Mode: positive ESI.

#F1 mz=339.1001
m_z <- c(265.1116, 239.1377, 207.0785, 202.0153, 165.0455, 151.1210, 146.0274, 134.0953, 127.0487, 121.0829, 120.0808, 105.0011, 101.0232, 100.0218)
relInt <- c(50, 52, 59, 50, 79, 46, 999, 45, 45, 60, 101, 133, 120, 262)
ion <- c(NA, NA, NA, NA, NA, NA, "C5H8NO2S+", NA, NA, NA, "C8H10N+", "C3H5O2S+", NA, "C4H6NS+")
Which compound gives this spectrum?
Ion C15H19N2O5S+, likely [M+H]+ of C15H18N2O5S; structure open. A better scan would help confirm this. (p = 0.74). Eluted at 176 s.

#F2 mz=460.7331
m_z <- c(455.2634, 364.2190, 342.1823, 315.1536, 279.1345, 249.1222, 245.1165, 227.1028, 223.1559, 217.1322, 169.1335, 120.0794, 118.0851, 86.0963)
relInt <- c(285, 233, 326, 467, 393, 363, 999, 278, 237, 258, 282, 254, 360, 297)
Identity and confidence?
Small ions: 86.0963 C5H12N+. Eluted at 165 s.

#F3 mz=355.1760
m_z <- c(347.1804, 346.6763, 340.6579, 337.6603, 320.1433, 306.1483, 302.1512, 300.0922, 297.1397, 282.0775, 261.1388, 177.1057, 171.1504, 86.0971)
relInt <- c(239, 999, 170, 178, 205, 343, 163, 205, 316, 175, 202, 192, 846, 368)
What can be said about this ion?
Tentative composition C19H23N4O3+. A better scan would help confirm this. Much of the strong signal is not assigned to this ion. Eluted at 175 s.

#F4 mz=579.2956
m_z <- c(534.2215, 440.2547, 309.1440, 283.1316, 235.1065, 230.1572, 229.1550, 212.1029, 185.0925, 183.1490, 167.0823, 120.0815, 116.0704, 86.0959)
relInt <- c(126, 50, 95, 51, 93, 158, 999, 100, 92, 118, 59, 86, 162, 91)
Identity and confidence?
Small ions: 120.0815 C8H10N+, 116.0704 C5H10NO2+, 86.0959 C5H12N+. Eluted at 171 s.

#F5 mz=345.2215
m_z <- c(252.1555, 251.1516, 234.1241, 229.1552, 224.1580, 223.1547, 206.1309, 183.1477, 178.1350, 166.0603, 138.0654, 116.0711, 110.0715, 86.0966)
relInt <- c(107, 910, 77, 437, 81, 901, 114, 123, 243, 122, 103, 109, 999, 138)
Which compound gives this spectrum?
Likely magnesium adduct ion: MgC13H34N2O5Na+. (p = 0.51). Eluted at 165 s.

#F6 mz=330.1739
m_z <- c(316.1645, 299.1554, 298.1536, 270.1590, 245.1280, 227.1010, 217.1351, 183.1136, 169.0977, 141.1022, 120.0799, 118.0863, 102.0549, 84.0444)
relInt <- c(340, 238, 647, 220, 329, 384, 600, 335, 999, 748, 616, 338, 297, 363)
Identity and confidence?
Small ions: 118.0863 C5H12NO2+, 102.0549 C4H8NO2+, 84.0444 C4H6NO+. Eluted at 162 s.

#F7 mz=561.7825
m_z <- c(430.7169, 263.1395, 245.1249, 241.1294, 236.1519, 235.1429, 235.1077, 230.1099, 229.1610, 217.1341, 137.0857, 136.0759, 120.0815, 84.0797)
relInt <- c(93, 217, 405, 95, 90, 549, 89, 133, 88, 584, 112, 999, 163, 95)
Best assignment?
Small ions: 120.0815 C8H10N+. Eluted at 176 s.

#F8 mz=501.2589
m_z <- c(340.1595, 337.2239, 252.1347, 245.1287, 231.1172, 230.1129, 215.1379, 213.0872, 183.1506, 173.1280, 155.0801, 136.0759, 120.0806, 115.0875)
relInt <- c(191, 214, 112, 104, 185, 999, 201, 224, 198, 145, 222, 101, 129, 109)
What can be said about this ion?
Small ions: 120.0806 C8H10N+, 115.0875 C5H11N2O+. Eluted at 167 s.

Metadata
Organism: Clostridium cadaveris
Instrument: maXis
Extract: methanol
Medium: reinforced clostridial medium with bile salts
Time: 72 h anaerobic incubation
Method: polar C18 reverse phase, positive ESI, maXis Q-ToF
Strain: Clostridium cadaveris CC88A
Material: bacterial culture
Title: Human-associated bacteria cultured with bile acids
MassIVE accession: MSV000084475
